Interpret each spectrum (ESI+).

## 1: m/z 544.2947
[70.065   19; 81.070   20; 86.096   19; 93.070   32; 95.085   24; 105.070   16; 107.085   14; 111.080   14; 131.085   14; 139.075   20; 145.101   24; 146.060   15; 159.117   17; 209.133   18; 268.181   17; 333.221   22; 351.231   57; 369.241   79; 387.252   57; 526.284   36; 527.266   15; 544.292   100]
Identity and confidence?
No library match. Tentative formulas, best first: C27H46NO8S+ 0.36. Precursor loses H2O to 526.284. Low-mass fragments fit 159.117 C12H15+, 145.101 C11H13+, 139.075 C8H11O2+, 131.085 C10H11+, 111.080 C7H11O+, 107.085 C8H11+, 105.070 C8H9+, 95.085 C7H11+, 93.070 C7H9+, 86.096 C5H12N+, 81.070 C6H9+, 70.065 C4H8N+. Often a marker: 86.096 (leucine or isoleucine immonium), 70.065 (proline immonium); isomers are possible. Eluted at 4.4 min.

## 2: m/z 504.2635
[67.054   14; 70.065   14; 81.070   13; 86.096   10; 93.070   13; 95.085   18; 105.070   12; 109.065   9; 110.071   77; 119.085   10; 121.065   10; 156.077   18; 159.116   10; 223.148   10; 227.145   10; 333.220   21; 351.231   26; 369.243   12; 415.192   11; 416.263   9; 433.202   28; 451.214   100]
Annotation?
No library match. Formula: undetermined. Low-mass fragments fit 156.077 C6H10N3O2+, 121.065 C8H9O+, 119.085 C9H11+, 110.071 C5H8N3+, 109.065 C7H9O+, 105.070 C8H9+, 95.085 C7H11+, 93.070 C7H9+, 86.096 C5H12N+, 81.070 C6H9+, 70.065 C4H8N+, 67.054 C5H7+. Often a marker: 110.071 (histidine immonium); isomers are possible. Eluted at 4.5 min.

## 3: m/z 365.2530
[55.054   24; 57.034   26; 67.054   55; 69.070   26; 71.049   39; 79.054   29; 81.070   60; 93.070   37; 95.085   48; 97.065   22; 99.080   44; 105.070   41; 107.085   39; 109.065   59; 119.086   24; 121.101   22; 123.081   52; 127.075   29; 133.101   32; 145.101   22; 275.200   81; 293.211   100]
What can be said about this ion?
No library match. Formula: undetermined. Low-mass fragments fit 145.101 C11H13+, 133.101 C10H13+, 127.075 C7H11O2+, 123.081 C8H11O+, 119.086 C9H11+, 109.065 C7H9O+, 107.085 C8H11+, 105.070 C8H9+, 99.080 C6H11O+, 97.065 C6H9O+, 95.085 C7H11+, 93.070 C7H9+, 81.070 C6H9+, 79.054 C6H7+, 71.049 C4H7O+, 69.070 C5H9+, 67.054 C5H7+, 57.034 C3H5O+, 55.054 C4H7+. Eluted at 4.5 min.

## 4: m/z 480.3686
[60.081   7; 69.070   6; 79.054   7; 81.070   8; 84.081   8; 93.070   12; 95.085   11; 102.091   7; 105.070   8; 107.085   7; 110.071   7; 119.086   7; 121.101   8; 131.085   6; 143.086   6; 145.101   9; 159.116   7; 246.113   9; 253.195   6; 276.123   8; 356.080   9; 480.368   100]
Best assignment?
Ion formula probably C28H50NO5+. This scan alone may not settle the call. Eluted at 4.5 min.
Peak assignments: m/z 480.368 C28H50NO5+ precursor; m/z 253.195 C19H25+; m/z 246.113 C14H16NO3+; m/z 159.116 C12H15+; m/z 145.101 C11H13+; m/z 143.086 C11H11+; m/z 131.085 C10H11+; m/z 119.086 C9H11+; m/z 107.085 C8H11+; m/z 105.070 C8H9+; m/z 102.091 C5H12NO+; m/z 95.085 C7H11+; m/z 93.070 C7H9+; m/z 84.081 C5H10N+; m/z 81.070 C6H9+; m/z 79.054 C6H7+; m/z 69.070 C5H9+; m/z 60.081 C3H10N+

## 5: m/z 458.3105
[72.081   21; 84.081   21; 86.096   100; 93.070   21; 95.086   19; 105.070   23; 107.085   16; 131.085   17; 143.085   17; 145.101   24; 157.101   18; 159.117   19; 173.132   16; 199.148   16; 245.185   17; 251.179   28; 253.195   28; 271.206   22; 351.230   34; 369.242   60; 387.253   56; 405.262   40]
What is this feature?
Ion formula probably C24H44NO7+. Eluted at 4.6 min.
Peak assignments: m/z 405.262 C24H37O5+ loss of 2 H2O + NH3; m/z 387.253 C24H35O4+ loss of H9NO3; m/z 369.242 C24H33O3+ loss of H11NO4; m/z 251.179 C19H23+; m/z 199.148 C15H19+; m/z 173.132 C13H17+; m/z 159.117 C12H15+; m/z 157.101 C12H13+; m/z 145.101 C11H13+; m/z 143.085 C11H11+; m/z 131.085 C10H11+; m/z 107.085 C8H11+; m/z 105.070 C8H9+; m/z 95.086 C7H11+; m/z 93.070 C7H9+

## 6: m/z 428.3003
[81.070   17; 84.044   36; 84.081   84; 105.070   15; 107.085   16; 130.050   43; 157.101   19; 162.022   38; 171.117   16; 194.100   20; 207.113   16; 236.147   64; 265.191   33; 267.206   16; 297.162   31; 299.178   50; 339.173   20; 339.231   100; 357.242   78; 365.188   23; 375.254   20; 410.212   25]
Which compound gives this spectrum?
Ion formula probably C23H42NO6+. Eluted at 4.8 min.
Peak assignments: m/z 375.254 C23H35O4+ loss of 2 H2O + NH3; m/z 357.242 C23H33O3+ loss of H9NO3; m/z 339.231 C23H31O2+ loss of H11NO4; m/z 171.117 C13H15+; m/z 157.101 C12H13+; m/z 107.085 C8H11+; m/z 105.070 C8H9+; m/z 81.070 C6H9+

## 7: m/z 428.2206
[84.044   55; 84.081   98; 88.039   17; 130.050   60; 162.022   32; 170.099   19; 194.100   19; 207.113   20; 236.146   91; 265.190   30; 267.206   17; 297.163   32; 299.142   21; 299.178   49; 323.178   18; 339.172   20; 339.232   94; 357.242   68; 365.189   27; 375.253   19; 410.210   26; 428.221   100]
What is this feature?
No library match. Formula: undetermined. Precursor loses H2O to 410.210, C5H7NO3 to 299.178. Low-mass fragments fit 130.050 C5H8NO3+, 88.039 C3H6NO2+, 84.081 C5H10N+, 84.044 C4H6NO+. Often a marker: 84.081 (lysine or pipecolate immonium), 84.044 (glutamate or glutamine fragment); isomers are possible. Eluted at 4.8 min.

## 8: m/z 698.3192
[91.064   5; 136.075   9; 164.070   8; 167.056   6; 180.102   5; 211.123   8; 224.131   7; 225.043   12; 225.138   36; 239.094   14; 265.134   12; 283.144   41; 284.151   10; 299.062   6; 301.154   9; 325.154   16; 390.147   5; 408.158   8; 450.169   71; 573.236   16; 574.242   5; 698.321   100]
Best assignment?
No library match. Formula: undetermined. Low-mass fragments fit 136.075 C8H10NO+. Eluted at 4.9 min.

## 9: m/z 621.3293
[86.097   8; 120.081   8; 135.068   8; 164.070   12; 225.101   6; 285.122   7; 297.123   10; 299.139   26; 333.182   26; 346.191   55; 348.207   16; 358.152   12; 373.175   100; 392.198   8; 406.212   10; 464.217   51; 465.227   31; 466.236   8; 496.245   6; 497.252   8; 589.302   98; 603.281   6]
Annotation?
Ion C34H45N4O7+, likely [M+H]+ of C34H44N4O7; structure open. Eluted at 5.0 min.
Chance of each structure for C34H44N4O7 [M+H]+: 8% CCC1=C(C)C(Cc2[nH]c(C=C3N=C(C=C4NC(=O)C(C)C4C(C)OC)C(C)=C3CCC(=O)O)c(CCC(=O)O)c2C)NC1=O (in silico); 5% CCC1=C(C)C(=O)NC1Cc1[nH]c(C=C2N=C(C=C3NC(=O)C(C)C3C(C)OC)C(C)=C2CCC(=O)O)c(CCC(=O)O)c1C (in silico); 87% not listed
Peak assignments: m/z 589.302 C33H41N4O6+ loss of CH4O; m/z 497.252 C29H37O7+; m/z 466.236 C31H32NO3+; m/z 465.227 C28H33O6+; m/z 464.217 C26H30N3O5+; m/z 406.212 C24H28N3O3+; m/z 392.198 C23H26N3O3+; m/z 373.175 C20H25N2O5+; m/z 358.152 C19H22N2O5+•; m/z 348.207 C22H26N3O+; m/z 346.191 C22H24N3O+; m/z 333.182 C21H23N3O+•; m/z 299.139 C17H19N2O3+; m/z 297.123 C17H17N2O3+; m/z 285.122 C16H17N2O3+; m/z 225.101 C14H13N2O+; m/z 164.070 C9H10NO2+; m/z 120.081 C8H10N+; m/z 86.097 C5H12N+

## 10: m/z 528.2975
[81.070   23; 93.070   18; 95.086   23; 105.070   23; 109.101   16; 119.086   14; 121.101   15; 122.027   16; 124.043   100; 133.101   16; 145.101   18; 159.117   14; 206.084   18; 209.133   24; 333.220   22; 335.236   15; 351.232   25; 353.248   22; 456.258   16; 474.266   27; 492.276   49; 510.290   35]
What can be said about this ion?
Ion C27H46NO7S+, likely [M+H]+ of C27H45NO7S; structure open. Likely class: Steroids and steroid derivatives. Eluted at 5.0 min.
Peak assignments: m/z 492.276 C27H42NO5S+ loss of 2 H2O; m/z 474.266 C27H40NO4S+ loss of 3 H2O; m/z 456.258 C27H38NO3S+ loss of H8O4; m/z 353.248 C24H33O2+; m/z 351.232 C24H31O2+; m/z 335.236 C24H31O+; m/z 333.220 C24H29O+; m/z 209.133 C16H17+; m/z 206.084 C8H16NO3S+; m/z 159.117 C12H15+; m/z 145.101 C11H13+; m/z 133.101 C10H13+; m/z 124.043 C3H10NO2S+; m/z 122.027 C3H8NO2S+; m/z 119.086 C9H11+; m/z 109.101 C8H13+; m/z 105.070 C8H9+; m/z 95.086 C7H11+; m/z 93.070 C7H9+; m/z 81.070 C6H9+

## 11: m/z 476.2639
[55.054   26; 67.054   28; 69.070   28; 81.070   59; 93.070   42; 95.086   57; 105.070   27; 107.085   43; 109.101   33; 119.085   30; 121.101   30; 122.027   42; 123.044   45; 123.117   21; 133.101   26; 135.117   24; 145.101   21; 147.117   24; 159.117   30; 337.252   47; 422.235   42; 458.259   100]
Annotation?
Ion formula probably C26H38NO7+. Eluted at 5.2 min.
Peak assignments: m/z 337.252 C24H33O+; m/z 159.117 C12H15+; m/z 147.117 C11H15+; m/z 145.101 C11H13+; m/z 135.117 C10H15+; m/z 133.101 C10H13+; m/z 123.117 C9H15+; m/z 123.044 C7H7O2+; m/z 119.085 C9H11+; m/z 109.101 C8H13+; m/z 107.085 C8H11+; m/z 105.070 C8H9+; m/z 95.086 C7H11+; m/z 93.070 C7H9+; m/z 81.070 C6H9+; m/z 69.070 C5H9+; m/z 67.054 C5H7+; m/z 55.054 C4H7+

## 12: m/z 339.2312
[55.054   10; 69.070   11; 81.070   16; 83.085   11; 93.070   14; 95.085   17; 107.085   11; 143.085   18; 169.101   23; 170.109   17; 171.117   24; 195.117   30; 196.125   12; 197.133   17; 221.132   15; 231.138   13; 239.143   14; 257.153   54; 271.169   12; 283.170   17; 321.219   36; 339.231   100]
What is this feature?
Ion formula probably C23H31O2+. Eluted at 5.4 min.
Peak assignments: m/z 339.231 C23H31O2+ precursor; m/z 283.170 C19H23O2+ loss of C4H8; m/z 271.169 C18H23O2+ loss of C5H8; m/z 257.153 C17H21O2+ loss of C6H10; m/z 239.143 C17H19O+; m/z 231.138 C15H19O2+; m/z 221.132 C17H17+; m/z 197.133 C15H17+; m/z 196.125 C15H16+•; m/z 195.117 C15H15+; m/z 171.117 C13H15+; m/z 170.109 C13H14+•; m/z 169.101 C13H13+; m/z 143.085 C11H11+; m/z 107.085 C8H11+; m/z 95.085 C7H11+; m/z 93.070 C7H9+; m/z 83.085 C6H11+; m/z 81.070 C6H9+; m/z 69.070 C5H9+; m/z 55.054 C4H7+

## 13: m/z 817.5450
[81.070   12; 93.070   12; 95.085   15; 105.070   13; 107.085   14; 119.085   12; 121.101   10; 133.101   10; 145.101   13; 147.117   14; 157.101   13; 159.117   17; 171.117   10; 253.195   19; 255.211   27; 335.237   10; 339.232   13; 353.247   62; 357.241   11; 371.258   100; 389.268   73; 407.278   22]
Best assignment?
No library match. Formula: undetermined. Low-mass fragments fit 171.117 C13H15+, 159.117 C12H15+, 157.101 C12H13+, 147.117 C11H15+, 145.101 C11H13+, 133.101 C10H13+, 119.085 C9H11+, 107.085 C8H11+, 105.070 C8H9+, 95.085 C7H11+, 93.070 C7H9+, 81.070 C6H9+. Eluted at 5.4 min.

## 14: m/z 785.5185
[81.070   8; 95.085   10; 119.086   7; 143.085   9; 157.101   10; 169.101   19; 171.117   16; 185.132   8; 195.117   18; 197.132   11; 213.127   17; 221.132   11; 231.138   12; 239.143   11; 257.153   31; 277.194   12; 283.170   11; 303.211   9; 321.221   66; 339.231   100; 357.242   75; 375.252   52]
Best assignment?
Ion formula probably C46H73O10+. Eluted at 5.4 min.
Peak assignments: m/z 375.252 C23H35O4+; m/z 357.242 C23H33O3+; m/z 339.231 C23H31O2+; m/z 321.221 C23H29O+; m/z 303.211 C23H27+; m/z 283.170 C19H23O2+; m/z 277.194 C21H25+; m/z 257.153 C17H21O2+; m/z 239.143 C17H19O+; m/z 231.138 C15H19O2+; m/z 221.132 C17H17+; m/z 213.127 C15H17O+; m/z 197.132 C15H17+; m/z 195.117 C15H15+; m/z 185.132 C14H17+; m/z 171.117 C13H15+; m/z 169.101 C13H13+; m/z 157.101 C12H13+; m/z 143.085 C11H11+; m/z 119.086 C9H11+; m/z 95.085 C7H11+; m/z 81.070 C6H9+

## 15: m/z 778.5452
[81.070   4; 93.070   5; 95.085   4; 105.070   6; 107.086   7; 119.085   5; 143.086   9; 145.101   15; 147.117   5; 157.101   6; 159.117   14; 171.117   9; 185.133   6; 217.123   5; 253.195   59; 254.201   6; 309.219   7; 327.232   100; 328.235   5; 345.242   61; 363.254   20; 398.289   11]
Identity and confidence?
Ion C44H76NO10+, likely [2M+NH4]+ of C22H36O5; structure open. Likely class: Steroids and steroid derivatives. Another ion of the same compound would help confirm this. Eluted at 5.7 min.
Peak assignments: m/z 398.289 C22H40NO5+; m/z 363.254 C22H35O4+; m/z 345.242 C22H33O3+; m/z 327.232 C22H31O2+; m/z 253.195 C19H25+; m/z 217.123 C14H17O2+; m/z 185.133 C14H17+; m/z 171.117 C13H15+; m/z 159.117 C12H15+; m/z 157.101 C12H13+; m/z 147.117 C11H15+; m/z 145.101 C11H13+; m/z 143.086 C11H11+; m/z 119.085 C9H11+; m/z 107.086 C8H11+; m/z 105.070 C8H9+; m/z 95.085 C7H11+; m/z 93.070 C7H9+; m/z 81.070 C6H9+

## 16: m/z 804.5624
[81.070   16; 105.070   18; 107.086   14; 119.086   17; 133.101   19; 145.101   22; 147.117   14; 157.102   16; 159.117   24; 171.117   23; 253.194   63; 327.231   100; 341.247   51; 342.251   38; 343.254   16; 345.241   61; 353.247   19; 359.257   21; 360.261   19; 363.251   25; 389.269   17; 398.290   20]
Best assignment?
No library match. Formula: undetermined. Low-mass fragments fit 171.117 C13H15+, 159.117 C12H15+, 147.117 C11H15+, 145.101 C11H13+, 133.101 C10H13+, 119.086 C9H11+, 107.086 C8H11+, 105.070 C8H9+, 81.070 C6H9+. Eluted at 5.7 min.

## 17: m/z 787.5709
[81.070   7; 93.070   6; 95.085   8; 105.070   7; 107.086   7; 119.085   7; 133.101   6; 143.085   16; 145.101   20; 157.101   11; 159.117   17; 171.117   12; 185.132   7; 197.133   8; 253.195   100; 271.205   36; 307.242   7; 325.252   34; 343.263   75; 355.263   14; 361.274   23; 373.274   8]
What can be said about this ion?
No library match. Formula: undetermined. Low-mass fragments fit 171.117 C13H15+, 159.117 C12H15+, 157.101 C12H13+, 145.101 C11H13+, 143.085 C11H11+, 133.101 C10H13+, 119.085 C9H11+, 107.086 C8H11+, 105.070 C8H9+, 95.085 C7H11+, 93.070 C7H9+, 81.070 C6H9+. Eluted at 6.1 min.

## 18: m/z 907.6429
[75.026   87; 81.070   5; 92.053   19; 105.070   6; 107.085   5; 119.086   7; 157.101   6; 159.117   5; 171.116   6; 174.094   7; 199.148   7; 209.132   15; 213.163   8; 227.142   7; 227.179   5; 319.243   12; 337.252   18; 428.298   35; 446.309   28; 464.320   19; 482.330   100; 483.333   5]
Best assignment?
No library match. Formula: undetermined. Low-mass fragments fit 171.116 C13H15+, 159.117 C12H15+, 157.101 C12H13+, 119.086 C9H11+, 107.085 C8H11+, 105.070 C8H9+, 81.070 C6H9+. Eluted at 6.3 min.

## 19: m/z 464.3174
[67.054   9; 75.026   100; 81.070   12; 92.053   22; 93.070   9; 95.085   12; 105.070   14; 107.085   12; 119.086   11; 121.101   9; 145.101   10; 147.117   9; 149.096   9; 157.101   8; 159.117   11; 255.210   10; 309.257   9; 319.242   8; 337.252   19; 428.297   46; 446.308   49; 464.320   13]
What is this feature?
[M+H-H2O]+ of C27H47NO4S; best candidate, uncertain: CSCCNC(=O)CCC(C)C1CCC2C3C(O)CC4CC(O)CCC4(C)C3CC(O)C12C. Eluted at 6.9 min.
Chance of each structure for C27H47NO4S [M+H-H2O]+: 59% CSCCNC(=O)CCC(C)C1CCC2C3C(O)CC4CC(O)CCC4(C)C3CC(O)C12C; 9% CSCCNC(=O)CCC(C)C1CCC2C3C(O)C(O)C4CC(O)CCC4(C)C3CCC12C; 32% not listed
Peak assignments: m/z 464.320 C27H46NO3S+ precursor; m/z 446.308 C27H44NO2S+ loss of H2O; m/z 428.297 C27H42NOS+ loss of 2 H2O; m/z 337.252 C24H33O+; m/z 319.242 C24H31+; m/z 309.257 C23H33+; m/z 255.210 C19H27+; m/z 159.117 C12H15+; m/z 157.101 C12H13+; m/z 149.096 C10H13O+; m/z 147.117 C11H15+; m/z 145.101 C11H13+; m/z 119.086 C9H11+; m/z 107.085 C8H11+; m/z 105.070 C8H9+; m/z 95.085 C7H11+; m/z 93.070 C7H9+; m/z 92.053 C3H10NS+; m/z 81.070 C6H9+; m/z 75.026 C3H7S+; m/z 67.054 C5H7+

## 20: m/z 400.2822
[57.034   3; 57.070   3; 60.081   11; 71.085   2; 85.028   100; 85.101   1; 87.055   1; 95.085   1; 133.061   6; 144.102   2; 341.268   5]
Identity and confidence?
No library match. Formula: undetermined. Low-mass fragments fit 85.028 C4H5O2+, 60.081 C3H10N+. Often a marker: 85.028 (the acylcarnitine marker); isomers are possible. Eluted at 7.0 min.

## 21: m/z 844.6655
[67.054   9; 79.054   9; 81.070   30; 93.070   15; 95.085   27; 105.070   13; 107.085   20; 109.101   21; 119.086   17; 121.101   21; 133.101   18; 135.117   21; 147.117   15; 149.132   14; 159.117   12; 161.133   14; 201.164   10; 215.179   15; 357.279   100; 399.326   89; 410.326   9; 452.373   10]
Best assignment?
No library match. Formula: undetermined. Low-mass fragments fit 161.133 C12H17+, 159.117 C12H15+, 149.132 C11H17+, 147.117 C11H15+, 135.117 C10H15+, 133.101 C10H13+, 119.086 C9H11+, 109.101 C8H13+, 107.085 C8H11+, 105.070 C8H9+, 95.085 C7H11+, 93.070 C7H9+, 81.070 C6H9+, 79.054 C6H7+, 67.054 C5H7+. Eluted at 7.6 min.

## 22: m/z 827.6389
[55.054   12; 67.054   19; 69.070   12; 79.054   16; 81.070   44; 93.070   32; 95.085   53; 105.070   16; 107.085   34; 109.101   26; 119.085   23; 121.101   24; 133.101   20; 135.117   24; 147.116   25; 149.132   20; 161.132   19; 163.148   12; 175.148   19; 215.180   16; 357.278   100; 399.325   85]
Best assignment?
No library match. Formula: undetermined. Low-mass fragments fit 163.148 C12H19+, 161.132 C12H17+, 149.132 C11H17+, 147.116 C11H15+, 135.117 C10H15+, 133.101 C10H13+, 119.085 C9H11+, 109.101 C8H13+, 107.085 C8H11+, 105.070 C8H9+, 95.085 C7H11+, 93.070 C7H9+, 81.070 C6H9+, 79.054 C6H7+, 69.070 C5H9+, 67.054 C5H7+, 55.054 C4H7+. Eluted at 7.6 min.

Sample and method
Organism or sample type: Mus musculus
MS platform: Q Exactive
This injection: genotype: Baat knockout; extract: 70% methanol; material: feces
Dataset: BAAT knockout mouse metabolome
Repository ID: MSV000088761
